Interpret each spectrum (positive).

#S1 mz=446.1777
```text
[132.0443, 119] C8H6NO+
[144.0679, 76]
[159.0914, 127] C10H11N2+
[229.1078, 64]
[254.1032, 109]
[257.1028, 1000]
[282.0980, 573]
[299.1242, 54]
[300.1080, 52] C14H14N5O3+
[446.1775, 660] C19H24N7O6+ (precursor)
```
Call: [M+H]+ of C19H23N7O6, probably Tetrahydrofolic acid, Nc1nc2c(c(=O)[nH]1)NC(CNc1ccc(C(=O)NC(CCC(=O)O)C(=O)O)cc1)CN2. (p = 0.72). Collision energy 27.5.
Candidates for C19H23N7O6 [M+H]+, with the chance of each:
Tetrahydrofolic acid, Nc1nc2c(c(=O)[nH]1)NC(CNc1ccc(C(=O)NC(CCC(=O)O)C(=O)O)cc1)CN2 (0.72)
other (0.28)

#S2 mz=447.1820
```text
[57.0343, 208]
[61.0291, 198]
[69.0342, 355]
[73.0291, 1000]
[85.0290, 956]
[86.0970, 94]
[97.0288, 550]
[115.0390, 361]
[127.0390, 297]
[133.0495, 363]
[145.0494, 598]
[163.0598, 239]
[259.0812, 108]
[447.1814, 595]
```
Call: Low-mass fragments fit 127.0390 C6H7O3+, 115.0390 C5H7O3+, 97.0288 C5H5O2+, 86.0970 C5H12N+, 85.0290 C4H5O2+, 73.0291 C3H5O2+, 69.0342 C4H5O+, 61.0291 C2H5O2+, 57.0343 C3H5O+. Collision energy 27.5.

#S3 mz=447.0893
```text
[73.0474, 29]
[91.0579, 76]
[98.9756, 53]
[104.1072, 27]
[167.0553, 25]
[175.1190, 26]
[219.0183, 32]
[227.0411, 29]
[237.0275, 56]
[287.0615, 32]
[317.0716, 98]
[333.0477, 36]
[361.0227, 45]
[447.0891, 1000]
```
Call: Low-mass fragments fit 104.1072 C5H14NO+. Collision energy 27.5.

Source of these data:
Study organism: Clematis chinensis
MS platform: Q Exactive
Study: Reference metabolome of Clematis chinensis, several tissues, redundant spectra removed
